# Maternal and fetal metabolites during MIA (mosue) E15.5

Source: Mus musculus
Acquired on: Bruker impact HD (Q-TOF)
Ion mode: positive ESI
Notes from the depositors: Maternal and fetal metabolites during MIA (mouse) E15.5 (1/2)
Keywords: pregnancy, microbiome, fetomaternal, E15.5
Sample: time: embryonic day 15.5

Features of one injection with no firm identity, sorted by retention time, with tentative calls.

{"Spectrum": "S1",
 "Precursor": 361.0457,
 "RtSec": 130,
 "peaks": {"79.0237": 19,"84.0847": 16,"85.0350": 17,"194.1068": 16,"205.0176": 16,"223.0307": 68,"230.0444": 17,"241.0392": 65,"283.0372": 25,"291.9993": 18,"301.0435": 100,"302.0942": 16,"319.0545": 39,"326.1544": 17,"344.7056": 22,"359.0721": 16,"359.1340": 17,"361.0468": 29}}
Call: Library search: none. No confident formula.

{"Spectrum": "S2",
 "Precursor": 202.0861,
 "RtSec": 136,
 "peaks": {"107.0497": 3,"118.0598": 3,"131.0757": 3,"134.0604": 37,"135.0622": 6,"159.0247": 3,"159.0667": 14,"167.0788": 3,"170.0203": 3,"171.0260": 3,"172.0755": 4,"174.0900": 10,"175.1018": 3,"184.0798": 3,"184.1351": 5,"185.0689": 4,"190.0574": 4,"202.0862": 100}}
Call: Ion C12H12NO2+, likely [M+H]+ of C12H11NO2; structure open.
Fragment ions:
  202.0862 C12H12NO2+ precursor
  174.0900 C11H12NO+ (CO lost)
  172.0755 C11H10NO+ (CH2O lost)
  159.0667 C10H9NO+•
  134.0604 C8H8NO+ (C4H4O lost)
  107.0497 C7H7O+ (C5H5NO lost)

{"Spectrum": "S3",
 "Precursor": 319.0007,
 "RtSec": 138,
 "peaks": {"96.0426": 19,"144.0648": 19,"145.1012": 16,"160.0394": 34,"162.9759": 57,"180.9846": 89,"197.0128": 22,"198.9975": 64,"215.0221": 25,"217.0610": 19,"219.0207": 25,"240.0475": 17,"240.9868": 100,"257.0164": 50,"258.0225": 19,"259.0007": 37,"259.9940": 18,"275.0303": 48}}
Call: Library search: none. No confident formula.

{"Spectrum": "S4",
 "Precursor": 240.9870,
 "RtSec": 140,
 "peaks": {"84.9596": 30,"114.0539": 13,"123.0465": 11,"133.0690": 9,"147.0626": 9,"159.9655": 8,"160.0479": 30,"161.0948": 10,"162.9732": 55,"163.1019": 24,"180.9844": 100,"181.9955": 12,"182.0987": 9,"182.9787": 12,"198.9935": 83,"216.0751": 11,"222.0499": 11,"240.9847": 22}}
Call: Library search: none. No confident formula.

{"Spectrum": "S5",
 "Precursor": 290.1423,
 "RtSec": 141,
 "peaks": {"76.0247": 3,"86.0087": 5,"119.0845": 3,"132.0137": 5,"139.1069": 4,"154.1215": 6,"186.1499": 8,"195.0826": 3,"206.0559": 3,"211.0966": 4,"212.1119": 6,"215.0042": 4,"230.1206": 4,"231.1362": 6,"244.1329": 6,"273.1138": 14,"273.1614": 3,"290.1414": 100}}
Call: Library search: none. No confident formula. Losses from the precursor: NH3 to 273.1138, C2H4O2 to 230.1206. By mass alone: 119.0845 C9H11+.

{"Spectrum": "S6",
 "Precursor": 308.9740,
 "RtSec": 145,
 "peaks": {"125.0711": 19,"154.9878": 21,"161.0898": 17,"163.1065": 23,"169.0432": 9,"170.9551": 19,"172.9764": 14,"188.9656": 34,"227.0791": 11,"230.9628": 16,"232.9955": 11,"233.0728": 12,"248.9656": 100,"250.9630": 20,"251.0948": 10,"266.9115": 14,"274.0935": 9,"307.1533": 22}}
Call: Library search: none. No confident formula.

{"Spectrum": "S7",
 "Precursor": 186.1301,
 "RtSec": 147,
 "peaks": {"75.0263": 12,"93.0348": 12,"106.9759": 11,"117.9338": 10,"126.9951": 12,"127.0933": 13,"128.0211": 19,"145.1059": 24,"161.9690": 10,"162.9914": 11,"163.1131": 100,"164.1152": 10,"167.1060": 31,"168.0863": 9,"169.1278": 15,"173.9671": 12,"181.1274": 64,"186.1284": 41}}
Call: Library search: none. No confident formula.

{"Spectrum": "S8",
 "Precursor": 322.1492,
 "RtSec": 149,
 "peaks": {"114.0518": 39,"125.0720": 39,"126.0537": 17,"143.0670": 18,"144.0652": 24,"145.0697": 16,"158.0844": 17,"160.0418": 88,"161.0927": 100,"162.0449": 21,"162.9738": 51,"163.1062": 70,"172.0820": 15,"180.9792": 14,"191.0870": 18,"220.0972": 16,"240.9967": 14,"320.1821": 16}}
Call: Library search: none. No confident formula. By mass alone: 163.1062 C6H15N2O3+, 144.0652 C6H10NO3+.

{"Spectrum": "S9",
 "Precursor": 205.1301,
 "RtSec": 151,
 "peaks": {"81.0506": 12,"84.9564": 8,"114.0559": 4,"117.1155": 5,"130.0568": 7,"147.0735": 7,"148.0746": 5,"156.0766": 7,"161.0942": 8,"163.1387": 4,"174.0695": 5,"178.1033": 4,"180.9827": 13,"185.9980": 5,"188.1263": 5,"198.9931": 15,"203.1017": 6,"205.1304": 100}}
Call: Best ion formula, uncertain: C10H18N2NaO+. Another ion of the same compound would help confirm this.

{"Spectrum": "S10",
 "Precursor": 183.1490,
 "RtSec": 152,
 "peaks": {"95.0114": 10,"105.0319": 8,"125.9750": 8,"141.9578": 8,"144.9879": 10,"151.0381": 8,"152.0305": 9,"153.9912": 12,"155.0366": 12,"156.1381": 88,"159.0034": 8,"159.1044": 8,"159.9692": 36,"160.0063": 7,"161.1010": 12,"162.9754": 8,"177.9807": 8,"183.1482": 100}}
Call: Best ion formula, uncertain: C10H19N2O+.

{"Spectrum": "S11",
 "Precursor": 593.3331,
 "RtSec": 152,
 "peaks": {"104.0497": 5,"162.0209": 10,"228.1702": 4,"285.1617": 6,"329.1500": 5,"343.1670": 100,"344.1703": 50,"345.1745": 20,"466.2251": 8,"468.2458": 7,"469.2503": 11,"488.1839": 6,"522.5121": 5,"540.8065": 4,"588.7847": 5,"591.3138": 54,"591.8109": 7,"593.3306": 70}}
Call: Tentatively Urobilinogen, CCC1=C(C)C(Cc2[nH]c(Cc3[nH]c(CC4NC(=O)C(C)=C4CC)c(C)c3CCC(=O)O)c(CCC(=O)O)c2C)NC1=O (C33H44N4O6, [M+H]+). Class: Tetrapyrroles and derivatives.
Ranked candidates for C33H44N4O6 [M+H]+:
  Urobilinogen, CCC1=C(C)C(Cc2[nH]c(Cc3[nH]c(CC4NC(=O)C(C)=C4CC)c(C)c3CCC(=O)O)c(CCC(=O)O)c2C)NC1=O 57%
  none of these 43%
Fragment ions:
  593.3306 C33H45N4O6+ precursor
  468.2458 C26H34N3O5+
  343.1670 C24H23O2+
  285.1617 C22H21+
  228.1702 C11H22N3O2+
  104.0497 C7H6N+

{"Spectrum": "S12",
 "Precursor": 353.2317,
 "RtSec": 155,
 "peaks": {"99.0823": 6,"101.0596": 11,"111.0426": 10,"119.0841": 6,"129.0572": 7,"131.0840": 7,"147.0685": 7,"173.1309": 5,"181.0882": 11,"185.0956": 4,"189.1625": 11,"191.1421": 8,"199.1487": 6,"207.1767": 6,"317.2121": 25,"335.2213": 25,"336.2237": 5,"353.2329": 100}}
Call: Ion C20H33O5+, likely [M+H]+ of C20H32O5; structure open.

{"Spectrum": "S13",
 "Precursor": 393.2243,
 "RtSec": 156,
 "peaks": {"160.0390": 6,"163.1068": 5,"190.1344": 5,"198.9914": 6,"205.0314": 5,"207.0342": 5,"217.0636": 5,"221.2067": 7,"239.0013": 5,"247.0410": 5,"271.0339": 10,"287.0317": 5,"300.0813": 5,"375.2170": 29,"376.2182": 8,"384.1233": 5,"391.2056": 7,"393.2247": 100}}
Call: Best ion formula, uncertain: C20H34NaO6+.

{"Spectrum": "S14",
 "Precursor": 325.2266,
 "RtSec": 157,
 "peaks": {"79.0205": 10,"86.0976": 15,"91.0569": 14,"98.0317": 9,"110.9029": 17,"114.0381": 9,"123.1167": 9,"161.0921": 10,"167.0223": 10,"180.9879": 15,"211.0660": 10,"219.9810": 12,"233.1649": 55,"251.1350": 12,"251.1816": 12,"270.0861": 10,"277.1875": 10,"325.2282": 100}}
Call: The ion is C21H29N2O+.

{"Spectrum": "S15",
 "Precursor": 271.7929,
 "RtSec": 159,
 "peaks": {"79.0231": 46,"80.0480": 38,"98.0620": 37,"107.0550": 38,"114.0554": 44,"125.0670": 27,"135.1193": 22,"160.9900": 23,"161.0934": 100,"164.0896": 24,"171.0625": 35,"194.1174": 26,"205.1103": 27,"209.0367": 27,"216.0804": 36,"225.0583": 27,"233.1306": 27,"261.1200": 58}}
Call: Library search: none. No confident formula.

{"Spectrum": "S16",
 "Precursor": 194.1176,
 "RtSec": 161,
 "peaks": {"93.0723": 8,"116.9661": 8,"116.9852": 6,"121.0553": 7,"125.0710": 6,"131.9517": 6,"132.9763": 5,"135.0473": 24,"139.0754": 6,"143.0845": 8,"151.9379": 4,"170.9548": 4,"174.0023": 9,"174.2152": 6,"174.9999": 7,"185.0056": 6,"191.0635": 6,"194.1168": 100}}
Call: Best ion formula, uncertain: C11H16NO2+. This scan alone may not settle the call.

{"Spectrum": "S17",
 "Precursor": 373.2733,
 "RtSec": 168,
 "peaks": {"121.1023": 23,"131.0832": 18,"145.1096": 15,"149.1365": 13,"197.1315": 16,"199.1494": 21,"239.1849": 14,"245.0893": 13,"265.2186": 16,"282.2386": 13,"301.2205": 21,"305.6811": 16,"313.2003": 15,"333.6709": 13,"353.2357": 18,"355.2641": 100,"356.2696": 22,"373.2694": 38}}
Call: The ion is C24H37O3+. Some main peaks are unassigned, so the spectrum may be mixed.

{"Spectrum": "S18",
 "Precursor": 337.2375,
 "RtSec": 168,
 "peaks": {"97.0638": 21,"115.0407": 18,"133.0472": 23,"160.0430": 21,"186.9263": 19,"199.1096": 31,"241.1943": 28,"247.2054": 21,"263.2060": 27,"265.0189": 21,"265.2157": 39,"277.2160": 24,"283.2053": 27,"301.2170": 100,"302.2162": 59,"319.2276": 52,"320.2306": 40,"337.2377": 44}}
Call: Ion C20H33O4+, likely [M+H]+ of C20H32O4; structure open. Some main peaks are unassigned, so the spectrum may be mixed.

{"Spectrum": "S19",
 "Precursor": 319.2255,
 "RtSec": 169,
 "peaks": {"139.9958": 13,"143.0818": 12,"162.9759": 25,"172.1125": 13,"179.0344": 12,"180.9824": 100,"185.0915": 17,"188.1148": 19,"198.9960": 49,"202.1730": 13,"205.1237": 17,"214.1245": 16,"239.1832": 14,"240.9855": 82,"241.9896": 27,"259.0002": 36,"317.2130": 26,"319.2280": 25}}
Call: The ion is C20H31O3+. Another ion of the same compound would help confirm this. Some main peaks are unassigned, so the spectrum may be mixed.

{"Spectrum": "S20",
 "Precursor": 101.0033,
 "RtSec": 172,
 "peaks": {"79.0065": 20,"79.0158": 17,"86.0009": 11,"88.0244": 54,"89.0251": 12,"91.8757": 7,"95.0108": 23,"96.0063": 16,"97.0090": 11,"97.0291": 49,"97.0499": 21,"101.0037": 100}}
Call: Best ion formula, uncertain: C2H6NaOS+. May be an in-source fragment. Some main peaks are unassigned, so the spectrum may be mixed.

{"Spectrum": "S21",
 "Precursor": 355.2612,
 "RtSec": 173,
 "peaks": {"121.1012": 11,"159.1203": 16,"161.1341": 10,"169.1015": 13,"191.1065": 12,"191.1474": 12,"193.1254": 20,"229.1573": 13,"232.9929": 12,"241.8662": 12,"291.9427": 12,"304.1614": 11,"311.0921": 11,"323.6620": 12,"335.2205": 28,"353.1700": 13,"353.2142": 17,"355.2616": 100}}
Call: The ion is C24H35O2+. May be an in-source fragment. Some main peaks are unassigned, so the spectrum may be mixed.

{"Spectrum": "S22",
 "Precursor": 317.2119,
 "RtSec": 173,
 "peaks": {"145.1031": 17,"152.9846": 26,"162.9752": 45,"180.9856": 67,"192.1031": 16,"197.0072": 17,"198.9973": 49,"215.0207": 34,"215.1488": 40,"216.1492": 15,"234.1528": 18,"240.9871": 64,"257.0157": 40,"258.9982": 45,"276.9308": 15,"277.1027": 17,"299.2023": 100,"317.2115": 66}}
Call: Best ion formula, uncertain: C20H29O3+. Some main peaks are unassigned, so the spectrum may be mixed.

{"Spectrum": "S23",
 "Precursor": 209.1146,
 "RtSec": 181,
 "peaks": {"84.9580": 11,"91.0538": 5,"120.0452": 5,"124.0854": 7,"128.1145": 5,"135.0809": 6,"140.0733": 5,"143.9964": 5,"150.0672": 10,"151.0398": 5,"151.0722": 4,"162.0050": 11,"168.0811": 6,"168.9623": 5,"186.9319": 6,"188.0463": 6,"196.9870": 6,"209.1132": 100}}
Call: Best ion formula, uncertain: C10H18NaO3+. The call may need more than this one scan.

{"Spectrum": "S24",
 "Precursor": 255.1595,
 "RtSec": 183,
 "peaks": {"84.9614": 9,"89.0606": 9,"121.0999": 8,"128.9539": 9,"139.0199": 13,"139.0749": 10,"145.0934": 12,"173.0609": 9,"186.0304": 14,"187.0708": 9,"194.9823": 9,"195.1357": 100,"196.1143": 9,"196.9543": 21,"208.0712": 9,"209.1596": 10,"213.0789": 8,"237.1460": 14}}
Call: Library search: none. No confident formula.

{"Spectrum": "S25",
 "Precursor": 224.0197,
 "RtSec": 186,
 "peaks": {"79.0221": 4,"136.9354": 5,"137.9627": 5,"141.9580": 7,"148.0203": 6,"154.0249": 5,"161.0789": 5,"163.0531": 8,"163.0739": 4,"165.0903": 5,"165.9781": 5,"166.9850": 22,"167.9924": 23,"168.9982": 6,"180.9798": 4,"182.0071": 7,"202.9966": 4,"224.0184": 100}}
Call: Ion C10H10NOS2+, likely [M+H]+ of C10H9NOS2; structure open.
